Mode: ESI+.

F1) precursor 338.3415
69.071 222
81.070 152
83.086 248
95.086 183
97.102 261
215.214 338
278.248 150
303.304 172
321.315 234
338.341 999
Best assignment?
The ion is C22H44NO+. Likely class: Fatty Acyls. It comes off at 10.7 min.
Fragment ions: 69.071 C5H9+ | 81.070 C6H9+ | 83.086 C6H11+ | 95.086 C7H11+ | 97.102 C7H13+ | 321.315 C22H41O+ | 338.341 C22H44NO+ precursor

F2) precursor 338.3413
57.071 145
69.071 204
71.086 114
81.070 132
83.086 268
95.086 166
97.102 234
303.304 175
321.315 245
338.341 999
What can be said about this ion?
Likely formula C22H43NO ([M+H]+, ion C22H44NO+). Likely class: Fatty Acyls. It comes off at 11.6 min.
Fragment ions: 57.071 C4H9+ | 69.071 C5H9+ | 71.086 C5H11+ | 81.070 C6H9+ | 83.086 C6H11+ | 95.086 C7H11+ | 97.102 C7H13+ | 303.304 C22H39+ | 321.315 C22H41O+ | 338.341 C22H44NO+ precursor

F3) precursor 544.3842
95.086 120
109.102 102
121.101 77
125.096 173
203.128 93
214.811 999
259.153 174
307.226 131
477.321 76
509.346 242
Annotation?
Likely formula C29H50O8 ([M+NH4]+, ion C29H54NO8+). It comes off at 10.8 min.

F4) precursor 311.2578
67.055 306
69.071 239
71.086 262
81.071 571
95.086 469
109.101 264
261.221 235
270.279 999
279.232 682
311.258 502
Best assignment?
The ion is C19H35O3+. It comes off at 11.3 min.
Fragment ions: 67.055 C5H7+ | 69.071 C5H9+ | 71.086 C5H11+ | 81.071 C6H9+ | 95.086 C7H11+ | 109.101 C8H13+ | 261.221 C18H29O+ | 279.232 C18H31O2+ | 311.258 C19H35O3+ precursor

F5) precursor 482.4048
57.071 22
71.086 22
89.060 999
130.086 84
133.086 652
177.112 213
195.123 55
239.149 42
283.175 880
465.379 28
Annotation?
Likely formula C25H52O7 ([M+NH4]+, ion C25H56NO7+). It comes off at 11.0 min.
Chance of each structure for C25H52O7 [M+NH4]+: CCCCCCCCCCCCCOCCOCCOCCOCCOCCOCCO, p=0.27 | CCCCCCCCCCCC(C)OCCOCCOCCOCCOCCOCCO (in silico), p=0.08 | not listed, p=0.65
Fragment ions: 195.123 C8H19O5+ | 239.149 C10H23O6+ | 283.175 C12H27O7+

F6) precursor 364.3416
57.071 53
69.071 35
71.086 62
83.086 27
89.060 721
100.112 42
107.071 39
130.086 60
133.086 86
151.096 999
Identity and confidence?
[M+NH4]+ of C20H42O4; a weak lead is 2-[2-(2-tetradecoxyethoxy)ethoxy]ethanol, CCCCCCCCCCCCCCOCCOCCOCCO or something close to it. Likely class: Organooxygen compounds. It comes off at 11.4 min.
Chance of each structure for C20H42O4 [M+NH4]+: 2-[2-(2-tetradecoxyethoxy)ethoxy]ethanol, CCCCCCCCCCCCCCOCCOCCOCCO, p=0.58 | not listed, p=0.42
Fragment ions: 57.071 C4H9+ | 71.086 C5H11+ | 151.096 C6H15O4+

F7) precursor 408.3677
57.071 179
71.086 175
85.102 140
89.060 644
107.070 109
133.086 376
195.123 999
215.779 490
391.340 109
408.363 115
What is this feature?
Likely formula C22H46O5 ([M+NH4]+, ion C22H50NO5+). Likely class: Organooxygen compounds. It comes off at 11.5 min.
Chance of each structure for C22H46O5 [M+NH4]+: 2-[2-[2-(2-tetradecoxyethoxy)ethoxy]ethoxy]ethanol, CCCCCCCCCCCCCCOCCOCCOCCOCCO, p=0.29 | CCCCCCCCCCCCC(C)OCCOCCOCCOCCO (in silico), p=0.03 | not listed, p=0.68
Fragment ions: 57.071 C4H9+ | 71.086 C5H11+ | 85.102 C6H13+ | 107.070 C4H11O3+ | 195.123 C8H19O5+

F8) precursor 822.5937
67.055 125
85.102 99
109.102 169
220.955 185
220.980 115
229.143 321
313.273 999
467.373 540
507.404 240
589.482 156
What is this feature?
Likely formula C43H80O13 ([M+NH4]+, ion C43H84NO13+). It comes off at 11.6 min.
Fragment ions: 67.055 C5H7+ | 85.102 C6H13+ | 109.102 C8H13+ | 220.980 C5H3NO9+• | 229.143 C12H21O4+ | 313.273 C19H37O3+ | 467.373 C28H51O5+

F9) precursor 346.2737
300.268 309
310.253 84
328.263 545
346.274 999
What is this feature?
The ion is C22H36NO2+. It comes off at 11.7 min.

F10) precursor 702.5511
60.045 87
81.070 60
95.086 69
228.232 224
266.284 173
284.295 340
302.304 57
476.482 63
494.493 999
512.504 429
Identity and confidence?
Likely formula C39H75NO9 ([M+H]+, ion C39H76NO9+). Likely class: Sphingolipids. It comes off at 11.3 min.
Fragment ions: 60.045 C2H6NO+ | 81.070 C6H9+ | 95.086 C7H11+ | 228.232 C14H30NO+ | 266.284 C18H36N+ | 284.295 C18H38NO+ | 494.493 C32H64NO2+ | 512.504 C32H66NO3+

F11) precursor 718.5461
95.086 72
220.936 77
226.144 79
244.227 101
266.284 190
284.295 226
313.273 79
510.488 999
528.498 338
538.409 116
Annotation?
Likely formula C39H75NO10 ([M+H]+, ion C39H76NO10+). It comes off at 10.8 min.
Chance of each structure for C39H75NO10 [M+H]+: CCCCCCCCCCCCCCCC(O)C(COC1OC(C(=O)OC)C(O)C(O)C1O)NC(=O)C(O)CCCCCCCCCCCC, p=0.16 | not listed, p=0.84
Fragment ions: 95.086 C7H11+ | 226.144 C12H20NO3+ | 244.227 C14H30NO2+ | 266.284 C18H36N+ | 284.295 C18H38NO+ | 510.488 C32H64NO3+ | 528.498 C32H66NO4+

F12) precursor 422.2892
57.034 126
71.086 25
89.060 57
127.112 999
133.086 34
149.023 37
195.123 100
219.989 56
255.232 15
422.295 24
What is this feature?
Ion formula probably C24H40NO5+. It comes off at 11.1 min.
Fragment ions: 57.034 C3H5O+ | 127.112 C8H15O+ | 195.123 C8H19O5+ | 422.295 C24H40NO5+ precursor

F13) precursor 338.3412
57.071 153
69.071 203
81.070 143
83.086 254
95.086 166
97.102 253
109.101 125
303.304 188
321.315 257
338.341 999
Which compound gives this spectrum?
Likely formula C22H43NO ([M+H]+, ion C22H44NO+). Likely class: Fatty Acyls. It comes off at 11.5 min.
Fragment ions: 57.071 C4H9+ | 69.071 C5H9+ | 81.070 C6H9+ | 83.086 C6H11+ | 95.086 C7H11+ | 97.102 C7H13+ | 109.101 C8H13+ | 303.304 C22H39+ | 321.315 C22H41O+ | 338.341 C22H44NO+ precursor

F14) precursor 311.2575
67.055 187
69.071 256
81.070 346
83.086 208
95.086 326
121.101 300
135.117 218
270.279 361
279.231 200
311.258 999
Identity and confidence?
The ion is C19H35O3+. It comes off at 11.4 min.
Fragment ions: 67.055 C5H7+ | 69.071 C5H9+ | 81.070 C6H9+ | 83.086 C6H11+ | 95.086 C7H11+ | 121.101 C9H13+ | 135.117 C10H15+ | 279.231 C18H31O2+ | 311.258 C19H35O3+ precursor

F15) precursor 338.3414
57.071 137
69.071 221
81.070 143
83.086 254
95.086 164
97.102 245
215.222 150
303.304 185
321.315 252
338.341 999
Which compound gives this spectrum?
Tentatively the lipid FA 22:1 amide (C22H43NO, [M+H]+). It comes off at 11.0 min.
Fragment ions: 57.071 C4H9+ | 69.071 C5H9+ | 81.070 C6H9+ | 83.086 C6H11+ | 95.086 C7H11+ | 97.102 C7H13+ | 321.315 C22H41O+ | 338.341 C22H44NO+ precursor

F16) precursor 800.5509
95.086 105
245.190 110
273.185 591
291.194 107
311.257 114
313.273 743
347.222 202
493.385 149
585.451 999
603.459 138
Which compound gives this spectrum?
Likely formula C43H74O12 ([M+NH4]+, ion C43H78NO12+). This ion alone may not settle the call. It comes off at 11.6 min.
Fragment ions: 95.086 C7H11+ | 245.190 C17H25O+ | 273.185 C18H25O2+ | 313.273 C19H37O3+ | 347.222 C21H31O4+

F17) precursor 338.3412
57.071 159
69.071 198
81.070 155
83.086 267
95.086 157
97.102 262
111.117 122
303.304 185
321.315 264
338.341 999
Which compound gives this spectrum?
Likely formula C22H43NO ([M+H]+, ion C22H44NO+). Likely class: Fatty Acyls. It comes off at 11.6 min.
Fragment ions: 57.071 C4H9+ | 69.071 C5H9+ | 81.070 C6H9+ | 83.086 C6H11+ | 95.086 C7H11+ | 97.102 C7H13+ | 111.117 C8H15+ | 303.304 C22H39+ | 321.315 C22H41O+ | 338.341 C22H44NO+ precursor

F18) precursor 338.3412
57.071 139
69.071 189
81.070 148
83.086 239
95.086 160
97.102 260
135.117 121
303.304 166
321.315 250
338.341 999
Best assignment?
Likely formula C22H43NO ([M+H]+, ion C22H44NO+). Likely class: Fatty Acyls. It comes off at 11.2 min.
Fragment ions: 57.071 C4H9+ | 69.071 C5H9+ | 81.070 C6H9+ | 83.086 C6H11+ | 95.086 C7H11+ | 97.102 C7H13+ | 135.117 C10H15+ | 303.304 C22H39+ | 321.315 C22H41O+ | 338.341 C22H44NO+ precursor

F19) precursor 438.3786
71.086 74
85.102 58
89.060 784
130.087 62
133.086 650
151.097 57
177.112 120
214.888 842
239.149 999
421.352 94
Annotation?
Likely formula C23H48O6 ([M+NH4]+, ion C23H52NO6+). It comes off at 11.3 min.
Chance of each structure for C23H48O6 [M+NH4]+: 2-[2-[2-[2-(2-tridecoxyethoxy)ethoxy]ethoxy]ethoxy]ethanol, CCCCCCCCCCCCCOCCOCCOCCOCCOCCO, p=0.15 | CCCCCCCCCCCC(C)OCCOCCOCCOCCOCCO (in silico), p=0.05 | not listed, p=0.80
Fragment ions: 71.086 C5H11+ | 85.102 C6H13+ | 151.097 C6H15O4+ | 239.149 C10H23O6+

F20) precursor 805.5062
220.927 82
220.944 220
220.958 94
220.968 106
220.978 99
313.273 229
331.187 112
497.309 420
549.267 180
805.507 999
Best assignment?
Likely formula C43H74O12 ([M+Na]+, ion C43H74NaO12+). This scan alone may not settle the call. It comes off at 11.5 min.
Fragment ions: 220.978 C2H5O12+ | 313.273 C19H37O3+ | 497.309 C25H46NaO8+ | 549.267 C27H42NaO10+ | 805.507 C43H74NaO12+ precursor

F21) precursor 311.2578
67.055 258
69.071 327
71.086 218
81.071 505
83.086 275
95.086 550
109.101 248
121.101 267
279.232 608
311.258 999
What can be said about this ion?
Probably FA 18:2;O methyl ester, C19H34O3, as [M+H]+. It comes off at 10.8 min.
Fragment ions: 67.055 C5H7+ | 69.071 C5H9+ | 71.086 C5H11+ | 81.071 C6H9+ | 83.086 C6H11+ | 95.086 C7H11+ | 109.101 C8H13+ | 121.101 C9H13+ | 279.232 C18H31O2+ | 311.258 C19H35O3+ precursor

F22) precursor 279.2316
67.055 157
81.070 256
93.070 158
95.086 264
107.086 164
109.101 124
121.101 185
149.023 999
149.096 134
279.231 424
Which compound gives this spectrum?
The ion is C18H31O2+. Likely class: Fatty Acyls. This scan alone may not settle the call. It comes off at 11.0 min.
Fragment ions: 67.055 C5H7+ | 81.070 C6H9+ | 93.070 C7H9+ | 95.086 C7H11+ | 107.086 C8H11+ | 109.101 C8H13+ | 121.101 C9H13+ | 149.096 C10H13O+ | 279.231 C18H31O2+ precursor

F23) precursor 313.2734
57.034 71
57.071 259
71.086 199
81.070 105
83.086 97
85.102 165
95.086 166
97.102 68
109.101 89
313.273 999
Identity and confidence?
Probably MG 16:0, C19H38O4, as [M+H-H2O]+. It comes off at 10.8 min.
Fragment ions: 57.034 C3H5O+ | 57.071 C4H9+ | 71.086 C5H11+ | 81.070 C6H9+ | 83.086 C6H11+ | 85.102 C6H13+ | 95.086 C7H11+ | 97.102 C7H13+ | 109.101 C8H13+ | 313.273 C19H37O3+ precursor

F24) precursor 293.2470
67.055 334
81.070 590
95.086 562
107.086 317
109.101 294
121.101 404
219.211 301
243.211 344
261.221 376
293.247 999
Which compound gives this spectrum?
Tentatively the lipid FA 18:3 methyl ester (C19H32O2, [M+H]+). It comes off at 11.4 min.
Fragment ions: 67.055 C5H7+ | 81.070 C6H9+ | 95.086 C7H11+ | 107.086 C8H11+ | 109.101 C8H13+ | 121.101 C9H13+ | 219.211 C16H27+ | 243.211 C18H27+ | 261.221 C18H29O+ | 293.247 C19H33O2+ precursor

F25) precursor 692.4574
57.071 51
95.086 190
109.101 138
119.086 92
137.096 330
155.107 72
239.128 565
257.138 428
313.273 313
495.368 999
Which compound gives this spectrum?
Likely formula C35H62O12 ([M+NH4]+, ion C35H66NO12+). It comes off at 11.2 min.
Fragment ions: 57.071 C4H9+ | 95.086 C7H11+ | 109.101 C8H13+ | 119.086 C9H11+ | 137.096 C9H13O+ | 155.107 C9H15O2+ | 239.128 C13H19O4+ | 257.138 C13H21O5+ | 313.273 C19H37O3+ | 495.368 C29H51O6+

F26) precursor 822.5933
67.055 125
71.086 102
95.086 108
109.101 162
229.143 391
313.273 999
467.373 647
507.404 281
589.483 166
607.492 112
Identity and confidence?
Likely formula C43H80O13 ([M+NH4]+, ion C43H84NO13+). It comes off at 11.5 min.

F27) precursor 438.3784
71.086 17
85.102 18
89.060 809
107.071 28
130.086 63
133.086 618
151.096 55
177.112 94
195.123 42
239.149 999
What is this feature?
Likely formula C23H48O6 ([M+NH4]+, ion C23H52NO6+). Likely class: Organooxygen compounds. It comes off at 11.1 min.
Chance of each structure for C23H48O6 [M+NH4]+: 2-[2-[2-[2-(2-tridecoxyethoxy)ethoxy]ethoxy]ethoxy]ethanol, CCCCCCCCCCCCCOCCOCCOCCOCCOCCO, p=0.20 | CCCCCCCCCCCC(C)OCCOCCOCCOCCOCCO (in silico), p=0.11 | not listed, p=0.69
Fragment ions: 151.096 C6H15O4+ | 195.123 C8H19O5+ | 239.149 C10H23O6+

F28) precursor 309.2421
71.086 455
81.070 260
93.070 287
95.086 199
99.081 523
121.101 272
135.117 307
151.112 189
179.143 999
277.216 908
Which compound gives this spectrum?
Tentatively the lipid FA 18:3;O methyl ester (C19H32O3, [M+H]+). It comes off at 10.8 min.
Fragment ions: 71.086 C5H11+ | 81.070 C6H9+ | 93.070 C7H9+ | 95.086 C7H11+ | 99.081 C6H11O+ | 121.101 C9H13+ | 135.117 C10H15+ | 151.112 C10H15O+ | 179.143 C12H19O+ | 277.216 C18H29O2+

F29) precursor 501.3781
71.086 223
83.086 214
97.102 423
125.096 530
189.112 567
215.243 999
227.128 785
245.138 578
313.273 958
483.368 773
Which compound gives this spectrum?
The ion is C28H53O7+. Likely class: Glycerolipids. It comes off at 11.1 min.
Fragment ions: 71.086 C5H11+ | 83.086 C6H11+ | 97.102 C7H13+ | 125.096 C8H13O+ | 189.112 C9H17O4+ | 227.128 C12H19O4+ | 245.138 C12H21O5+ | 313.273 C19H37O3+ | 483.368 C28H51O6+

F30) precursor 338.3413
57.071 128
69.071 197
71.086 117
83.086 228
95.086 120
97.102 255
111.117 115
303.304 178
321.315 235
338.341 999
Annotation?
Likely formula C22H43NO ([M+H]+, ion C22H44NO+). It comes off at 11.4 min.
Fragment ions: 57.071 C4H9+ | 69.071 C5H9+ | 71.086 C5H11+ | 83.086 C6H11+ | 95.086 C7H11+ | 97.102 C7H13+ | 111.117 C8H15+ | 303.304 C22H39+ | 321.315 C22H41O+ | 338.341 C22H44NO+ precursor

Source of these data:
Source given for the study: environmental samples
Run details: material: algae extract; extract: PPL solid-phase extraction; method: laboratory 8
Title: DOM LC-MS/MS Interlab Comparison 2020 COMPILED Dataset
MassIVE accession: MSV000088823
